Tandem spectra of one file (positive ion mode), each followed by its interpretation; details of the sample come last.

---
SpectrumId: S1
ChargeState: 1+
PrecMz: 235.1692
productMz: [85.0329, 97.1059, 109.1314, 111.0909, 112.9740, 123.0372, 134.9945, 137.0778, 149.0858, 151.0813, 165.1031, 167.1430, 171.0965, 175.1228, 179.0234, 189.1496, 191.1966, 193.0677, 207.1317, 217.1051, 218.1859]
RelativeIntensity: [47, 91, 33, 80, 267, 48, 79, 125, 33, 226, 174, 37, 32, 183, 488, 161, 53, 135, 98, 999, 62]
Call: Best ion formula, uncertain: C15H23O2+. A better scan would help confirm this. Some main peaks are unassigned, so the spectrum may be mixed. tR 12.8 min.

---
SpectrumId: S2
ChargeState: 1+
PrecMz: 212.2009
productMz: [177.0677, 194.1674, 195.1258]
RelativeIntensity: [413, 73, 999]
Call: Ion formula C13H26NO+; adduct and structure open. A better scan would help confirm this. Some main peaks are unassigned, so the spectrum may be mixed. tR 12.9 min.

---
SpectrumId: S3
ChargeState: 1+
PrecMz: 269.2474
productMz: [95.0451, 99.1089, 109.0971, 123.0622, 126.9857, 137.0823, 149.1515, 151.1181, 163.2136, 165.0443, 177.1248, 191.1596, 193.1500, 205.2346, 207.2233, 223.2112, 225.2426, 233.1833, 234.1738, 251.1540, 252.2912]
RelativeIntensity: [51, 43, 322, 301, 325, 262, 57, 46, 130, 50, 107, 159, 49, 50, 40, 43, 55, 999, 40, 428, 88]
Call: Ion formula C17H33O2+; adduct and structure open. A better scan would help confirm this. Some main peaks are unassigned, so the spectrum may be mixed. tR 12.9 min.

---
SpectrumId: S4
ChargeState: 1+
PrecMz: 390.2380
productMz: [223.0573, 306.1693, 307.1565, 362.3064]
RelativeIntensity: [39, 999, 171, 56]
assignment: [null, "C17H24NO4+ (C4H8N2 lost)", "C20H21NO2+•", null]
Call: Best ion formula, uncertain: C21H32N3O4+. A better scan would help confirm this. tR 13.0 min.

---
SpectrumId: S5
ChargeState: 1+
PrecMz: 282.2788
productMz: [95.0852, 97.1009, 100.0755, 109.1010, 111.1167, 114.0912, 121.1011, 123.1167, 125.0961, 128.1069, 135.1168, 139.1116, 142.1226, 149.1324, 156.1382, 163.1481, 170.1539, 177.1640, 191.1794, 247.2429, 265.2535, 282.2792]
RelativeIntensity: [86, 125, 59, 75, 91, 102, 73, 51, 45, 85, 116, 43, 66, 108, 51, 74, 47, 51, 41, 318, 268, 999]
assignment: ["C7H11+", "C7H13+", "C5H10NO+", "C8H13+", "C8H15+", "C6H12NO+", "C9H13+", "C9H15+", "C8H13O+", "C7H14NO+", "C10H15+", "C9H15O+", "C8H16NO+", "C11H17+", "C9H18NO+", null, "C10H20NO+", null, null, null, null, "C18H36NO+ precursor"]
Call: Ion formula C18H36NO+; adduct and structure open. tR 13.0 min.

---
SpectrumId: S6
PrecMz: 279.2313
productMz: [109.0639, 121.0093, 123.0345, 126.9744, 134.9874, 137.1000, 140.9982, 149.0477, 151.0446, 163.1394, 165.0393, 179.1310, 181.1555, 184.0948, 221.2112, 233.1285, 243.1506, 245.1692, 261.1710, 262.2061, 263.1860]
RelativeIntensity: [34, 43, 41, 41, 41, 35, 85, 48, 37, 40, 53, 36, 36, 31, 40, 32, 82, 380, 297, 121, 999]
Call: Ion formula C18H31O2+; adduct and structure open. A better scan would help confirm this. Some main peaks are unassigned, so the spectrum may be mixed. tR 13.0 min.

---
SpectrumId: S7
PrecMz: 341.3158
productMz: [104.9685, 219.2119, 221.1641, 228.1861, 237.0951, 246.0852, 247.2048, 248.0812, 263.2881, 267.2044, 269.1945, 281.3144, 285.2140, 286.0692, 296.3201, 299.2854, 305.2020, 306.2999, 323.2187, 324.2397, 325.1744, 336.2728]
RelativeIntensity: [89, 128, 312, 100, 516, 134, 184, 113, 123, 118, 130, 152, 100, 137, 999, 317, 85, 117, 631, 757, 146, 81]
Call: Best ion formula, uncertain: C20H41N2O2+. A better scan would help confirm this. tR 13.1 min.

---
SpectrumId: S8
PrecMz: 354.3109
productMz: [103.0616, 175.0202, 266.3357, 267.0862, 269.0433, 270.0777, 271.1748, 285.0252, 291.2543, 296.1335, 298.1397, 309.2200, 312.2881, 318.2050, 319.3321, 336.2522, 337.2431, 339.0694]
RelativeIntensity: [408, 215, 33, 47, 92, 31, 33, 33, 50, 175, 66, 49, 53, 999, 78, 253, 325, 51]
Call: Likely siloxane background ion. A better scan would help confirm this. tR 13.2 min.

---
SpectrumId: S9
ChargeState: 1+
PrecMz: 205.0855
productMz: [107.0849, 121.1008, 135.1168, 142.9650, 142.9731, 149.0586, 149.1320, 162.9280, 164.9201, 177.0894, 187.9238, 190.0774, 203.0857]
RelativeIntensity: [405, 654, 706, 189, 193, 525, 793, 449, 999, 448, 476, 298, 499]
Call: Ion formula C12H13O3+; adduct and structure open. A better scan would help confirm this. tR 13.3 min.

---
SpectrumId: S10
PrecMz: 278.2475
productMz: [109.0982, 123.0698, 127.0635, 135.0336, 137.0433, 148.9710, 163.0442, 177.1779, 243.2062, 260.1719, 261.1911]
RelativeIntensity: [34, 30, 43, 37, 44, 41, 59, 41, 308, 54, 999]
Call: Ion formula C18H32NO+; adduct and structure open. A better scan would help confirm this. Some main peaks are unassigned, so the spectrum may be mixed. tR 13.3 min.

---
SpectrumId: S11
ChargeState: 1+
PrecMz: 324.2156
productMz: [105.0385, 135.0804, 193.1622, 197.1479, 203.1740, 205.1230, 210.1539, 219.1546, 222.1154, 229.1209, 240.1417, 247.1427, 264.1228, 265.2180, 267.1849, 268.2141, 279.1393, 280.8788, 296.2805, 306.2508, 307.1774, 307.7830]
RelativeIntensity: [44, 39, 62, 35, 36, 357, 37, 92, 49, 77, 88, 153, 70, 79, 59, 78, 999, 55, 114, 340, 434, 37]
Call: Best ion formula, uncertain: C18H30NO4+. Some main peaks are unassigned, so the spectrum may be mixed. tR 13.3 min.

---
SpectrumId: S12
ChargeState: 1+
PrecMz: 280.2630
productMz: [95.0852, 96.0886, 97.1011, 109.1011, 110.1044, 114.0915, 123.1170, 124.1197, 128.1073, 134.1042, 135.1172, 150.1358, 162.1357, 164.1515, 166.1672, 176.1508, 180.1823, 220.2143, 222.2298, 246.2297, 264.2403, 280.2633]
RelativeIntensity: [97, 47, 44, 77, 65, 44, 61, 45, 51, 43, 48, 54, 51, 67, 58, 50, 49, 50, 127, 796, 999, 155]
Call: Ion formula C18H34NO+; adduct and structure open. A better scan would help confirm this. Some main peaks are unassigned, so the spectrum may be mixed. tR 13.4 min.

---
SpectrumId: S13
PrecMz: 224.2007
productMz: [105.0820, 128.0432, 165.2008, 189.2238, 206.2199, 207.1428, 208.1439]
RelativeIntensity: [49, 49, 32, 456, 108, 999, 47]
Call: Ion formula C14H26NO+; adduct and structure open. A better scan would help confirm this. Some main peaks are unassigned, so the spectrum may be mixed. tR 13.4 min.

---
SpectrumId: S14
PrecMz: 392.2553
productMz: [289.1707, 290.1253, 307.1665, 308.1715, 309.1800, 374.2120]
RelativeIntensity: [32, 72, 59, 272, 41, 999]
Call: Ion formula C21H34N3O4+; adduct and structure open. A better scan would help confirm this. Some main peaks are unassigned, so the spectrum may be mixed. tR 13.4 min.

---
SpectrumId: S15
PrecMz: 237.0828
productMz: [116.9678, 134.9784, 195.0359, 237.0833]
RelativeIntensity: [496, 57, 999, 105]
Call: Likely calcium adduct ion: CaC8H21O3S+. tR 13.5 min.

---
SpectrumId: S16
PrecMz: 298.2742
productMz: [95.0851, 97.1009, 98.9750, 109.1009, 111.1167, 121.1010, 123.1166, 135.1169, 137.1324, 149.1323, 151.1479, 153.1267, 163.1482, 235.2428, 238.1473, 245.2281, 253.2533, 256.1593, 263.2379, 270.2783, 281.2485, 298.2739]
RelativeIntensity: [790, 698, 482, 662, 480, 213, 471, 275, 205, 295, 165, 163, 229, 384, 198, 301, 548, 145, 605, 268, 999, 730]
assignment: ["C7H11+", "C7H13+", null, "C8H13+", "C8H15+", "C9H13+", "C9H15+", "C10H15+", "C10H17+", "C11H17+", "C11H19+", "C10H17O+", "C12H19+", "C17H31+ (CH5NO2 lost)", null, null, "C17H33O+ (CH3NO lost)", null, null, "C17H36NO+ (CO lost)", null, "C18H36NO2+ precursor"]
Call: Ion formula C18H36NO2+; adduct and structure open. tR 13.6 min.
Ranked candidates for C18H35NO2 [M+H]+: 10-oxooctadecanamide, CCCCCCCCC(=O)CCCCCCCCC(N)=O, p=42%; 8-(3-octyloxiran-2-yl)octanamide, CCCCCCCCC1OC1CCCCCCCC(N)=O, p=8%; none of these, p=50%

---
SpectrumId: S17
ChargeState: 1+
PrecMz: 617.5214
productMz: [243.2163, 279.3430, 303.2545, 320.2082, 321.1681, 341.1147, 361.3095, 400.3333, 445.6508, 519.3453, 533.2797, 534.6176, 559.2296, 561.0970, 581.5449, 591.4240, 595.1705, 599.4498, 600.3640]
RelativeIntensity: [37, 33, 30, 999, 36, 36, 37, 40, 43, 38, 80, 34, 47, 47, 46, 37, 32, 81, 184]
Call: Best ion formula, uncertain: C36H70N2NaO4+. Another ion of the same compound would help confirm this. tR 13.6 min.

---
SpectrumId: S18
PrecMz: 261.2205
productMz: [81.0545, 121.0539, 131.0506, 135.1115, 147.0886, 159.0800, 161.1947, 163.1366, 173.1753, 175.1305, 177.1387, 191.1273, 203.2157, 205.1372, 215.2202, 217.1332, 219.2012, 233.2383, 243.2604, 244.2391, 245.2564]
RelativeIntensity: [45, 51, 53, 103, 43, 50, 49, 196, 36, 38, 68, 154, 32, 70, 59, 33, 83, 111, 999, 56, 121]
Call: Ion formula C18H29O+; adduct and structure open. A better scan would help confirm this. Some main peaks are unassigned, so the spectrum may be mixed. tR 13.7 min.

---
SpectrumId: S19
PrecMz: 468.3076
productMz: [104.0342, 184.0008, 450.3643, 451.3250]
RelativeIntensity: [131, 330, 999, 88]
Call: Best ion formula, uncertain: C22H47NO7P+. Some main peaks are unassigned, so the spectrum may be mixed. tR 13.8 min.

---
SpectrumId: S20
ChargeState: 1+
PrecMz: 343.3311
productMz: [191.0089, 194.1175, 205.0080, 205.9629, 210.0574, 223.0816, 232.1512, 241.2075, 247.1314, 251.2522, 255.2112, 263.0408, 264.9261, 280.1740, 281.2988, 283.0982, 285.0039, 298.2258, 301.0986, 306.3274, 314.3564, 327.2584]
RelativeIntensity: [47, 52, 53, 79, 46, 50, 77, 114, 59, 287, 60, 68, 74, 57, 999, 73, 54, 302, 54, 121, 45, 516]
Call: Best ion formula, uncertain: C20H43N2O2+. Some main peaks are unassigned, so the spectrum may be mixed. tR 13.9 min.

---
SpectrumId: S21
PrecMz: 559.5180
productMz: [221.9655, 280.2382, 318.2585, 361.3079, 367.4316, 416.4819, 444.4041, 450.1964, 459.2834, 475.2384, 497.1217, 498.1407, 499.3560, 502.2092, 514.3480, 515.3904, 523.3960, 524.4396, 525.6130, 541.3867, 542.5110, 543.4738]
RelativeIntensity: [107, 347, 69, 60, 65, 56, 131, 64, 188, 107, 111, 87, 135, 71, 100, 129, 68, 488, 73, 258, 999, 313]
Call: Best ion formula, uncertain: C36H67N2O2+. A better scan would help confirm this. Some main peaks are unassigned, so the spectrum may be mixed. tR 13.9 min.

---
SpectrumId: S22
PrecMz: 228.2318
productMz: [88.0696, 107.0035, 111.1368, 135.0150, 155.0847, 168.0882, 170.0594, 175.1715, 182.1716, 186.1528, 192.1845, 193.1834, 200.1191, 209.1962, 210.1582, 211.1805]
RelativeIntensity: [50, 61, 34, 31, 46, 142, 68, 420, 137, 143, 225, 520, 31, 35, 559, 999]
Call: Best ion formula, uncertain: C14H30NO+. A better scan would help confirm this. tR 14.0 min.

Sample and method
Organism or sample type: Homo sapiens
Instrument: LTQ Orbitrap Velos
Treatment: MERS-CoV delta16 mutant infection
Time: 3 hours
Method: lipidomics, positive mode
Material: Calu-3 2B4 cells
Data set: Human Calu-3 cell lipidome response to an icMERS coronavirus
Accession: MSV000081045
